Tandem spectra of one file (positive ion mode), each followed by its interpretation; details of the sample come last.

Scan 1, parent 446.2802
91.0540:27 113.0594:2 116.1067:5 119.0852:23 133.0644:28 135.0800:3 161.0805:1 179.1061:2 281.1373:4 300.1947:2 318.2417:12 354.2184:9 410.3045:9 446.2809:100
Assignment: Tentative composition C27H41ClNO2+. RT 4.9 min.
Peak assignments: 91.0540 = C7H7+; 113.0594 = C6H9O2+; 116.1067 = C6H14NO+; 119.0852 = C9H11+; 133.0644 = C9H9O+; 135.0800 = C9H11O+; 179.1061 = C11H15O2+; 300.1947 = C19H26NO2+ (C8H15Cl lost); 318.2417 = C20H32NO2+ (C7H9Cl lost); 354.2184 = C20H33ClNO2+ (C7H8 lost); 410.3045 = C27H40NO2+ (HCl lost); 446.2809 = C27H41ClNO2+ (precursor)

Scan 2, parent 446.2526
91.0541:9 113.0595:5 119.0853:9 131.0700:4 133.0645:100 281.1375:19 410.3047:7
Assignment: Ion C25H36NO6+, likely [M+NH4]+ of C25H32O6; structure open. RT 5.0 min.
Possible structures for C25H32O6 [M+NH4]+ (probability): Cc1ccc(C2OC3COC(c4ccc(C(C)C)cc4)OC3C(C(O)CO)O2)cc1C, p=0.18; Cc1ccc(C2OCC3OC(c4ccc(C(C)C)cc4)OC(C(O)CO)C3O2)cc1C, p=0.10; Cc1ccc(C2OC(C(O)CO)C3OC(c4ccc(C)c(C)c4)OC(C)C3O2)cc1C, p=0.05; none of these, p=0.67
Peak assignments: 91.0541 = C7H7+; 113.0595 = C6H9O2+; 119.0853 = C9H11+; 131.0700 = C6H11O3+; 133.0645 = C9H9O+; 281.1375 = C15H21O5+ (C10H15NO lost)

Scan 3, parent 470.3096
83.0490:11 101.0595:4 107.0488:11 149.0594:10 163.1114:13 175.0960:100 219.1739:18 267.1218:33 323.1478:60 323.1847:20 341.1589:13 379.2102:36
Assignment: Ion C25H44NO7+, likely [M+NH4]+ of C25H40O7; structure open. RT 5.0 min.
Possible structures for C25H40O7 [M+NH4]+ (probability): CCC(=O)OCC(CO)(CO)COC(=O)CCc1cc(C(C)(C)C)c(O)c(C(C)(C)C)c1 (in silico), p=0.20; none of these, p=0.80
Peak assignments: 83.0490 = C5H7O+; 101.0595 = C5H9O2+; 107.0488 = C7H7O+; 149.0594 = C9H9O2+; 163.1114 = C11H15O+; 175.0960 = C8H15O4+; 219.1739 = C15H23O+; 267.1218 = C14H19O5+; 323.1847 = C18H27O5+ (C7H17NO2 lost); 341.1589 = C17H25O7+ (C8H19N lost)

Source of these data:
Sample origin: Homo sapiens
Instrument: Q Exactive
Preparation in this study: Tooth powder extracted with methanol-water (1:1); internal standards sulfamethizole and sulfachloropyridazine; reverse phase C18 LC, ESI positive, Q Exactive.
Extract: methanol-water (1:1)
Clinical group: no disease reported
Method: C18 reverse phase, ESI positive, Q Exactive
Material: tooth powder
Project: phase2 1000 teeth
